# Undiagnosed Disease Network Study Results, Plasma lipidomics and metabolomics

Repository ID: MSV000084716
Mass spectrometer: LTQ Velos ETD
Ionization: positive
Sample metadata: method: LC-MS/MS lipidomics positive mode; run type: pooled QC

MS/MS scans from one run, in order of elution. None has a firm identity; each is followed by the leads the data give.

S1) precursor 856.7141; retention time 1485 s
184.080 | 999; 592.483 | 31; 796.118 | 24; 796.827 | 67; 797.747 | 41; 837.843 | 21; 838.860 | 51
Ion formula probably C50H99NO7P+. A better scan would help confirm this.

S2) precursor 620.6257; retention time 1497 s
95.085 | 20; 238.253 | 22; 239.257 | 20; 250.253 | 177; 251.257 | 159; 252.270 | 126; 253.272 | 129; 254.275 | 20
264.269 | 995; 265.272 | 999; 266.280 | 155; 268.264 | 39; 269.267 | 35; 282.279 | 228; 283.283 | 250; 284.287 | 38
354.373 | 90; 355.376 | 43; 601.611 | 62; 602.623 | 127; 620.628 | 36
Ion formula probably C41H80NO2+. What was isolated is the M+2 isotope of that ion.

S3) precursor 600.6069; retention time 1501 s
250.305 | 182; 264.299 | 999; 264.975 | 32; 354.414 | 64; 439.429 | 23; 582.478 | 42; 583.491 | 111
Ion formula probably C41H78NO+. A better scan would help confirm this. Some main peaks are unassigned, so the spectrum may be mixed.

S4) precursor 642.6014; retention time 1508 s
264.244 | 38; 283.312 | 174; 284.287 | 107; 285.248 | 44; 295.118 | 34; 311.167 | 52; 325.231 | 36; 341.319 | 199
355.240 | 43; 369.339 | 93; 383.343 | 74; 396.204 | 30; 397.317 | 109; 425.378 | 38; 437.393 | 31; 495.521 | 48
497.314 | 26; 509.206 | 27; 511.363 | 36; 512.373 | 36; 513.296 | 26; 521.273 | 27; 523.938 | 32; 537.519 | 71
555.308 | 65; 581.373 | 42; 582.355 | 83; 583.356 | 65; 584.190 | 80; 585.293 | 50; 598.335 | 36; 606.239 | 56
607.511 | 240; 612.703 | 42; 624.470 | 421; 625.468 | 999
Ion formula probably C39H80NO5+.

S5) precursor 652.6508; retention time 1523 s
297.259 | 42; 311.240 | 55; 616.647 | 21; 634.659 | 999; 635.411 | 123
Ion formula probably C42H84NO3+. What was isolated is the M+2 isotope of that ion.

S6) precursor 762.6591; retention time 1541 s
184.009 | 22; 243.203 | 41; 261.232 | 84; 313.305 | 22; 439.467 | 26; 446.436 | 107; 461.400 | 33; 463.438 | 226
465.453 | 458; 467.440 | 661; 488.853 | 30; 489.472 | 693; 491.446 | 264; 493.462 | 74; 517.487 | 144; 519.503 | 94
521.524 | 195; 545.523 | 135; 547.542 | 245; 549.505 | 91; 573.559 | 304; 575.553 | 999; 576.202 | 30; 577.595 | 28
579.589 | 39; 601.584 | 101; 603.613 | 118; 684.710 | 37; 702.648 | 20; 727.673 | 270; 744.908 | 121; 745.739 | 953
The ion is C47H88NO6+. A better scan would help confirm this.

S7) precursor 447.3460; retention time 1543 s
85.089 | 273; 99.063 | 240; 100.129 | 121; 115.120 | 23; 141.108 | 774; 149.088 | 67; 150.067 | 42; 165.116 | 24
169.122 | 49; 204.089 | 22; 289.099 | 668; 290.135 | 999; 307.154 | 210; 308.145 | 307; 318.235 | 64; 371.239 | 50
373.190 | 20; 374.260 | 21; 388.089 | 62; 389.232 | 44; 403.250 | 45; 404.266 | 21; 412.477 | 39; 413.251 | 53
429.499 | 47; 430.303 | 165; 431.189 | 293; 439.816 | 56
Ion formula probably C28H47O4+. A better scan would help confirm this. Some main peaks are unassigned, so the spectrum may be mixed.

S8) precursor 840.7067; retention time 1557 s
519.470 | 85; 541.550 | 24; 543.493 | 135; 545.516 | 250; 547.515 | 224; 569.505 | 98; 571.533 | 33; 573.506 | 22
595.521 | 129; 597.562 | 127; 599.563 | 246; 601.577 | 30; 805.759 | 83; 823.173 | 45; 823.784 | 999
Ion formula probably C53H94NO6+.

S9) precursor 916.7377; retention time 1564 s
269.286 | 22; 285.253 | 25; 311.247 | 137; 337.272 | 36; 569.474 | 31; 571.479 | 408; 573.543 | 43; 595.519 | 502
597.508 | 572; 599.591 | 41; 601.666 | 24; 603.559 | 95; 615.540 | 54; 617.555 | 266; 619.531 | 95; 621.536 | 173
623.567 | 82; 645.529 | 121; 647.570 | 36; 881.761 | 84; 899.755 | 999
The ion is C59H98NO6+.

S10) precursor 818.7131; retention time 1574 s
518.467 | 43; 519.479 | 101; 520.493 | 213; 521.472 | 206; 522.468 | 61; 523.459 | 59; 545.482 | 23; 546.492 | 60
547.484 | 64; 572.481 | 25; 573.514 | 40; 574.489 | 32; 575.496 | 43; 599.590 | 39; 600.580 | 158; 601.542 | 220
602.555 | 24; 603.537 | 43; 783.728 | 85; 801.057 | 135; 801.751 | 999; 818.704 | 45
Ion formula probably C51H94NO6+. What was isolated is the M+2 isotope of that ion.

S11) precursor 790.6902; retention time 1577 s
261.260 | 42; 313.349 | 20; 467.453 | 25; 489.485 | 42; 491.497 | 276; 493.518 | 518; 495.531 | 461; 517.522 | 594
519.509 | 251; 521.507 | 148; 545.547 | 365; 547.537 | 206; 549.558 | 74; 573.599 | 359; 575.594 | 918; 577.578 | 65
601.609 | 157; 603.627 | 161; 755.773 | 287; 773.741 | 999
Ion formula probably C49H92NO6+. A better scan would help confirm this.

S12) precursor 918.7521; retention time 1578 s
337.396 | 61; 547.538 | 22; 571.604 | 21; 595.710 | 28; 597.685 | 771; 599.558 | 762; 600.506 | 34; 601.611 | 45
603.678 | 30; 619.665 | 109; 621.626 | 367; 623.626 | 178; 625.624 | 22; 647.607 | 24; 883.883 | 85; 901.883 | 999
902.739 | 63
Ion formula probably C59H100NO6+.

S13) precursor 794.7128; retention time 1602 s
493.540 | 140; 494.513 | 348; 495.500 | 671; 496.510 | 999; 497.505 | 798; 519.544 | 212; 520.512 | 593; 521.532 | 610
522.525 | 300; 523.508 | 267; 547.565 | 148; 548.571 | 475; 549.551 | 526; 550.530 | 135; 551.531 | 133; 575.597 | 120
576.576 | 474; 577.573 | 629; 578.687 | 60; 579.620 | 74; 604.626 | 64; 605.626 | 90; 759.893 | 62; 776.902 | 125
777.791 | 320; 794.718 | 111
Ion formula probably C49H94NO6+. What was isolated is the M+2 isotope of that ion.

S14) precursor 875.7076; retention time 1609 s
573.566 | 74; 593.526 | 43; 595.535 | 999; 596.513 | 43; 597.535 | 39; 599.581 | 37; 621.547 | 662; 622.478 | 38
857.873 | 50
The ion is C55H96NaO6+. A better scan would help confirm this.

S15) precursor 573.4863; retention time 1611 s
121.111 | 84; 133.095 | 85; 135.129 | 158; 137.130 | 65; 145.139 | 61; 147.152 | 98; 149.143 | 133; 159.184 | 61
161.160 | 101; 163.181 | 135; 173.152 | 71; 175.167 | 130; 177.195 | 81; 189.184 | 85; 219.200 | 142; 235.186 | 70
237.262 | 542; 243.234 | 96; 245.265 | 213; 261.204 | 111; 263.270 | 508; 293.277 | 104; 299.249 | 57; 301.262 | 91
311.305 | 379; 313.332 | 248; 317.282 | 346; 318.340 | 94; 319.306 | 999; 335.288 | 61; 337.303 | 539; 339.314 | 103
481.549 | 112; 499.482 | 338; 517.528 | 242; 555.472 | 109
Ion formula probably C37H65O4+. A better scan would help confirm this.

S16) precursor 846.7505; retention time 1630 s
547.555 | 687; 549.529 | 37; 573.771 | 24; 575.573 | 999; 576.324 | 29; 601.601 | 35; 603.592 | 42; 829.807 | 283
The ion is C53H100NO6+. A better scan would help confirm this.
